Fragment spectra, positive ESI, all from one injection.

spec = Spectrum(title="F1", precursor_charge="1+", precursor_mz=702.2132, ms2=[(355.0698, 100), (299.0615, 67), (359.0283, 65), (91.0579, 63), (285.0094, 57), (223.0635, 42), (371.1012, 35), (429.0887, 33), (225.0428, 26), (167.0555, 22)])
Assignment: Likely siloxane background ion. Confidence 0.95. tR 851 s.

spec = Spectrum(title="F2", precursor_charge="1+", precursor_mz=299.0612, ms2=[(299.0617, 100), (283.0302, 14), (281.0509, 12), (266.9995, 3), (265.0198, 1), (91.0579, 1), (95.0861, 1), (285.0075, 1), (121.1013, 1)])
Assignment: Likely metal adduct ion. Confidence 0.75. tR 910 s.

spec = Spectrum(title="F3", precursor_charge="1+", precursor_mz=329.1875, ms2=[(203.0469, 100, "C8H12O4P+ (C9H18 lost)"), (329.1844, 24), (85.1019, 12, "C6H13+"), (117.0552, 6), (297.1854, 4), (91.0549, 3), (119.0862, 3), (109.1020, 3), (105.0703, 3), (143.0856, 3)])
Assignment: C17H30O4P+; most likely C17H29O4P as [M+H]+. No structure assigned. Confidence 0.73. tR 743 s.

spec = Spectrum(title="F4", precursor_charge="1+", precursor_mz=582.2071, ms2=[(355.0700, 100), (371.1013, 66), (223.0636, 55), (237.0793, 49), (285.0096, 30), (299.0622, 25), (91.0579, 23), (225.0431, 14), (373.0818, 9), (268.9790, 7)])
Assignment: Likely siloxane background ion. Confidence 0.95. tR 788 s.

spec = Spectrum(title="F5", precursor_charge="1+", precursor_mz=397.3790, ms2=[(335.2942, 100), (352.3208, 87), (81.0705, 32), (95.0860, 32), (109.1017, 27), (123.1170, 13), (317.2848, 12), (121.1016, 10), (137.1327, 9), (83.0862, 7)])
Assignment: Low-mass fragments fit 137.1327 C10H17+, 123.1170 C9H15+, 109.1017 C8H13+, 95.0860 C7H11+, 83.0862 C6H11+, 81.0705 C6H9+. No confident formula. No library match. tR 775 s.

spec = Spectrum(title="F6", precursor_charge="1+", precursor_mz=315.2319, ms2=[(315.2314, 100, "C21H31O2+ precursor"), (117.0703, 34, "C9H9+ (C12H22O2 lost)"), (145.1013, 28, "C11H13+ (C10H18O2 lost)"), (131.0857, 25, "C10H11+ (C11H20O2 lost)"), (283.2058, 24, "C20H27O+ (CH4O lost)"), (159.1168, 21, "C12H15+ (C9H16O2 lost)"), (265.1948, 20), (173.1324, 19, "C13H17+ (C8H14O2 lost)"), (81.0706, 15, "C6H9+"), (119.0860, 15, "C9H11+ (C12H20O2 lost)")])
Assignment: A weak lead: FA 20:5;O methyl ester, C21H32O3, [M+H-H2O]+. Confidence 0.84. tR 754 s.

spec = Spectrum(title="F7", precursor_charge="1+", precursor_mz=502.3738, ms2=[(89.0603, 100), (133.0862, 71), (121.0652, 58, "C8H9O+"), (359.2065, 56, "C18H31O7+ (C9H21N lost)"), (313.2735, 52), (485.3463, 42), (165.0912, 41, "C10H13O2+"), (291.2319, 37), (247.2057, 22, "C17H27O+"), (85.1017, 22, "C6H13+")])
Assignment: Tentatively CCCCCCCCCc1ccc(OCCOCCOCCOCCOCCOCCO)cc1 or a related isomer (C27H48O7, [M+NH4]+). Class: Benzene and substituted derivatives. Confidence 0.51. tR 752 s.
Structure candidates for C27H48O7 [M+NH4]+, most likely first: CCCCCCC(C)(C)c1ccc(OCCOCCOCCOCCOCCOCCO)cc1 (0.21); CCCCCCCCCc1ccc(OCCOCCOCCOCCOCCOCCO)cc1 (0.14); other (0.65)

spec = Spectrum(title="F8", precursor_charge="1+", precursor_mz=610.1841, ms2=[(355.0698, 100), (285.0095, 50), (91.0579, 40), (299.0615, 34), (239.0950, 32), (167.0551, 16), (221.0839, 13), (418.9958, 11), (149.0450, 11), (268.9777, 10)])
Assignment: Likely siloxane background ion. Confidence 0.95. tR 844 s.

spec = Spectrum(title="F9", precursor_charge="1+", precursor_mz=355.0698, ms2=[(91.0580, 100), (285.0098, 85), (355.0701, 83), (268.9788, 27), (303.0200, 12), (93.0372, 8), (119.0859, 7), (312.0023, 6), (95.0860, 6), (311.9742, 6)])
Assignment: Likely siloxane background ion. A better scan would help confirm this. Confidence 0.93. tR 742 s.

spec = Spectrum(title="F10", precursor_charge="1+", precursor_mz=407.2281, ms2=[(136.9727, 100, "C3H5O2S2+"), (182.9781, 78, "C4H7O4S2+"), (164.9677, 15, "C4H5O3S2+"), (108.9781, 14, "C2H5OS2+"), (78.9677, 13, "CH3S2+"), (106.9624, 8, "C2H3OS2+"), (311.9642, 1), (311.9935, 1)])
Assignment: C20H39O4S2+; most likely C20H38O4S2 as [M+H]+. No structure assigned. Confidence 0.88. tR 818 s.
Structure candidates for C20H38O4S2 [M+H]+, most likely first: CCCCC(CC)COC(=O)CSSCC(=O)OCC(CC)CCCC (0.40); CC(C)CCCCCOC(=O)CSSCC(=O)OCCCCCC(C)C (0.06); octyl 2-[(2-octoxy-2-oxoethyl)disulfanyl]acetate, CCCCCCCCOC(=O)CSSCC(=O)OCCCCCCCC (0.04); other (0.50)

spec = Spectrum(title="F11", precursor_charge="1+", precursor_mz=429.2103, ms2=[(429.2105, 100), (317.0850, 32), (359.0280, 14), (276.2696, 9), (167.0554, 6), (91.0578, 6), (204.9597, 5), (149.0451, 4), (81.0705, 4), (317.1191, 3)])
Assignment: Tentative composition C20H38NaO4S2+. Another ion of the same compound would help confirm this. tR 820 s.

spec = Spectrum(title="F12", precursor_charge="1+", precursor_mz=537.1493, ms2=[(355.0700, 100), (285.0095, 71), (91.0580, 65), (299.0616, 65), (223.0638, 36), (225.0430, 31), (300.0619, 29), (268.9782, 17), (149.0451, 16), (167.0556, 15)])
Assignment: Likely siloxane background ion. Confidence 0.95. tR 787 s.

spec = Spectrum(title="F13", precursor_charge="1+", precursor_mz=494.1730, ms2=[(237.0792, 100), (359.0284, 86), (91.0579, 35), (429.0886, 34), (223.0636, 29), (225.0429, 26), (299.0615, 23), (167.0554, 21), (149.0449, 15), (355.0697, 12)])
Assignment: Likely siloxane background ion. Confidence 0.95. tR 799 s.

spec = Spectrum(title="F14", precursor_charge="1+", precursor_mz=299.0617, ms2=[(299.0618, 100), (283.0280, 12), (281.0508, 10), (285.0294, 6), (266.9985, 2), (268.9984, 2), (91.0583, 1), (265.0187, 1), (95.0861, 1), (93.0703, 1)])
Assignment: Likely metal adduct ion. Confidence 0.52. tR 742 s.

spec = Spectrum(title="F15", precursor_charge="1+", precursor_mz=315.2320, ms2=[(315.2320, 100, "C21H31O2+ precursor"), (117.0702, 39, "C9H9+ (C12H22O2 lost)"), (131.0856, 36, "C10H11+ (C11H20O2 lost)"), (283.2057, 32, "C20H27O+ (CH4O lost)"), (265.1956, 30, "C20H25+ (CH6O2 lost)"), (145.1013, 27, "C11H13+ (C10H18O2 lost)"), (159.1171, 24, "C12H15+ (C9H16O2 lost)"), (81.0706, 23, "C6H9+"), (173.1325, 23, "C13H17+ (C8H14O2 lost)"), (91.0549, 22, "C7H7+")])
Assignment: A weak lead: FA 20:5;O methyl ester, C21H32O3, [M+H-H2O]+. Confidence 0.50. tR 781 s.

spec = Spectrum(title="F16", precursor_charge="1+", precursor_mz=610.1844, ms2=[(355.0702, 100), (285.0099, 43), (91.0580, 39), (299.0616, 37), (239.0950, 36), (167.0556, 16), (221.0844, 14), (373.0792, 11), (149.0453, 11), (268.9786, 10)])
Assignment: Likely siloxane background ion. Confidence 0.95. tR 774 s.

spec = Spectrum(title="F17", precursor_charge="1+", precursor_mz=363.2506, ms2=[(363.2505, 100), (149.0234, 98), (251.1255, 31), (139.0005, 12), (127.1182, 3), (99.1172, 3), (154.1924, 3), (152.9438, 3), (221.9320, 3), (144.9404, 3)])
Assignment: Ion formula C20H36NaO4+; adduct and structure open. tR 804 s.

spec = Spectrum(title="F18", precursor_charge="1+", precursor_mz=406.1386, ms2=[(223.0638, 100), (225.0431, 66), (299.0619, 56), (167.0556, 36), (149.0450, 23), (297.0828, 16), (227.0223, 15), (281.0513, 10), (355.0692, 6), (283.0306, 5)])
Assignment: Likely siloxane background ion. Confidence 0.95. tR 745 s.

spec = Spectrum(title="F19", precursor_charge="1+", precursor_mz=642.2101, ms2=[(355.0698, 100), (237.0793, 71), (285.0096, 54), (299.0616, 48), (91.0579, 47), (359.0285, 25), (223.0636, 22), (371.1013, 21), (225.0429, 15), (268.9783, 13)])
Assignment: Likely siloxane background ion. Confidence 0.95. tR 909 s.

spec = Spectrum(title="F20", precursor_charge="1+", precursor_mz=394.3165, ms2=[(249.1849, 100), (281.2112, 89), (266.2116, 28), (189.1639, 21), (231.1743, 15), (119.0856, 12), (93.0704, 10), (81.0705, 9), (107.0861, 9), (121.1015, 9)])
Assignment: Tentative composition C20H44NO6+. A better scan would help confirm this. Some main peaks are unassigned, so the spectrum may be mixed. tR 755 s.

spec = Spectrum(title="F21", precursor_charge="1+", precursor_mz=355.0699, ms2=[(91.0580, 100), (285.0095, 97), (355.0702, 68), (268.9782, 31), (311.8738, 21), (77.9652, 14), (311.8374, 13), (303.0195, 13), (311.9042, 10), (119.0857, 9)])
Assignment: Low-mass fragments fit 119.0857 C9H11+. No confident formula. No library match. tR 773 s.

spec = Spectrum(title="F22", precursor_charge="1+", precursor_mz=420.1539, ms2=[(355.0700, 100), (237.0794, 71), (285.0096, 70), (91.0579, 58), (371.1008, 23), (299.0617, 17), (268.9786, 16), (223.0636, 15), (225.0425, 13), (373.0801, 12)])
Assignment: Likely siloxane background ion. Confidence 0.95. tR 768 s.

spec = Spectrum(title="F23", precursor_charge="1+", precursor_mz=338.3416, ms2=[(338.3417, 100, "C22H44NO+ precursor"), (97.1016, 49, "C7H13+"), (83.0861, 48, "C6H11+"), (321.3152, 37, "C22H41O+ (NH3 lost)"), (95.0860, 35, "C7H11+"), (303.3044, 31), (135.1169, 30, "C10H15+"), (81.0705, 30, "C6H9+"), (111.1171, 26, "C8H15+"), (109.1015, 23, "C8H13+")])
Assignment: C22H44NO+; most likely C22H43NO as [M+H]+. No structure assigned. Class: Fatty Acyls. Confidence 0.98. tR 872 s.

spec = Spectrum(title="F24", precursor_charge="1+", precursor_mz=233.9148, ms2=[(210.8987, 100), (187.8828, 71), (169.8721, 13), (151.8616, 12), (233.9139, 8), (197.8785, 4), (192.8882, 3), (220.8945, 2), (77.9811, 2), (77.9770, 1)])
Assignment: Likely inorganic or metal-containing ion. Confidence 0.80. tR 869 s.

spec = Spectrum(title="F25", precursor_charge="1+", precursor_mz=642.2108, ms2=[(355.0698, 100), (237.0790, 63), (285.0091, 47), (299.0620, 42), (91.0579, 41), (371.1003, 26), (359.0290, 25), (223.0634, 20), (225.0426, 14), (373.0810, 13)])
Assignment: Likely siloxane background ion. Confidence 0.95. tR 877 s.

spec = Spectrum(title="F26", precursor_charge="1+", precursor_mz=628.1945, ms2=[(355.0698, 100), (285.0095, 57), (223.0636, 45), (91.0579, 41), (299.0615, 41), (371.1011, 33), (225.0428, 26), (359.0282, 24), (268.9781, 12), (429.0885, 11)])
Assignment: Likely siloxane background ion. Confidence 0.95. tR 813 s.

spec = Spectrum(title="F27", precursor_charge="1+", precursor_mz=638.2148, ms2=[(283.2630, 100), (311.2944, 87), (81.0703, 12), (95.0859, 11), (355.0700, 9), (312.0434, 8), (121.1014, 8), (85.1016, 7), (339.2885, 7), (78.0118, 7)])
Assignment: Low-mass fragments fit 95.0859 C7H11+, 85.1016 C6H13+, 81.0703 C6H9+. Ranked ion formulas (unconfirmed): C30H37N3NaO9S+ 0.11. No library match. tR 911 s.

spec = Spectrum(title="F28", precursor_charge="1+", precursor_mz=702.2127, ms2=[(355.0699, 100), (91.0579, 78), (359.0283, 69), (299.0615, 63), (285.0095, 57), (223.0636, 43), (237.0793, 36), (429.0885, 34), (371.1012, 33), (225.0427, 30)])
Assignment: Likely siloxane background ion. Confidence 0.95. tR 912 s.

spec = Spectrum(title="F29", precursor_charge="1+", precursor_mz=654.3321, ms2=[(581.2429, 100, "C29H43O8P2+ (C4H11N lost)"), (637.3055, 97, "C33H51O8P2+ (NH3 lost)"), (525.1806, 49, "C25H35O8P2+ (C8H19N lost)"), (337.0240, 38, "C11H15O8P2+"), (393.0855, 20), (469.1164, 12), (147.1170, 11, "C11H15+"), (239.0470, 8, "C11H12O4P+"), (83.0496, 7, "C5H7O+"), (159.0806, 3)])
Assignment: [M+NH4]+ of C33H50O8P2; best candidate, uncertain: CC(C)(C)c1ccc(OP2(=O)OCC3(CO2)COP(=O)(Oc2ccc(C(C)(C)C)cc2C(C)(C)C)OC3)c(C(C)(C)C)c1. Class: Organic phosphoric acids and derivatives. Confidence 0.66. tR 778 s.
Structure candidates for C33H50O8P2 [M+NH4]+, most likely first: CC(C)(C)c1ccc(OP2(=O)OCC3(CO2)COP(=O)(Oc2ccc(C(C)(C)C)cc2C(C)(C)C)OC3)c(C(C)(C)C)c1 (0.66); other (0.34)

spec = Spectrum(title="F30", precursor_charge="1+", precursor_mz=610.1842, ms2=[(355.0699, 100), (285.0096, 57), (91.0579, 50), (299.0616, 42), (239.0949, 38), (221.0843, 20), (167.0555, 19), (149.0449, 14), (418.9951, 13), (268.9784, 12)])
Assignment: Likely siloxane background ion. Confidence 0.95. tR 909 s.

spec = Spectrum(title="F31", precursor_charge="1+", precursor_mz=458.3478, ms2=[(315.1804, 100, "C16H27O6+ (C9H21N lost)"), (89.0603, 76), (121.0651, 66, "C8H9O+"), (133.0861, 57), (165.0911, 45, "C10H13O2+"), (441.3219, 32, "C25H45O6+ (NH3 lost)"), (291.2324, 22), (209.1171, 21, "C12H17O3+"), (85.1017, 18, "C6H13+"), (247.2056, 16, "C17H27O+")])
Assignment: Tentatively CCCCCCCCCc1ccc(OCCOCCOCCOCCOCCO)cc1 or a related isomer (C25H44O6, [M+NH4]+). Class: Benzene and substituted derivatives. Confidence 0.51. tR 752 s.
Structure candidates for C25H44O6 [M+NH4]+, most likely first: CCCCCCC(C)(C)c1ccc(OCCOCCOCCOCCOCCO)cc1 (0.28); CCCCCCCCCc1ccc(OCCOCCOCCOCCOCCO)cc1 (0.14); other (0.58)

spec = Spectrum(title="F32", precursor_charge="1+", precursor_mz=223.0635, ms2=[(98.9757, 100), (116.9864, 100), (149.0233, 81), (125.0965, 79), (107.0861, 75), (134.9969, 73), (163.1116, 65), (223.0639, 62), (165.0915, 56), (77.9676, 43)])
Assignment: Low-mass fragments fit 125.0965 C8H13O+, 107.0861 C8H11+. No confident formula. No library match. tR 769 s.

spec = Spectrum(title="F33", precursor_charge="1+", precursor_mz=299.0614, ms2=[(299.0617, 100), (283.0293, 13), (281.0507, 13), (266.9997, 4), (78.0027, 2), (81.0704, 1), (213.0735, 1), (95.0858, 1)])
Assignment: Likely metal adduct ion. Confidence 0.75. tR 787 s.

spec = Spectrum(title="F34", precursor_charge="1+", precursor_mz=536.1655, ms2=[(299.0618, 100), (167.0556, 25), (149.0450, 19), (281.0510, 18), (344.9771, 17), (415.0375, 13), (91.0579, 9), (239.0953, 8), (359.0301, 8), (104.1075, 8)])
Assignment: Low-mass fragments fit 149.0450 C5H9O5+, 104.1075 C5H14NO+. No confident formula. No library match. tR 772 s.

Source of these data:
Source given for the study: environmental samples
Mass spectrometer: Q Exactive
Preparation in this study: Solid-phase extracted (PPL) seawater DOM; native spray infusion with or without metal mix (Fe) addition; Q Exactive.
Treatment: no metal added
Method: native electrospray, Q Exactive
Material: surface seawater DOM (PPL extract)
Setting: California Current Ecosystem surface seawater
Data set: CCE 2017 Functional Metabolomics II (Native Spray - Metal Addition)
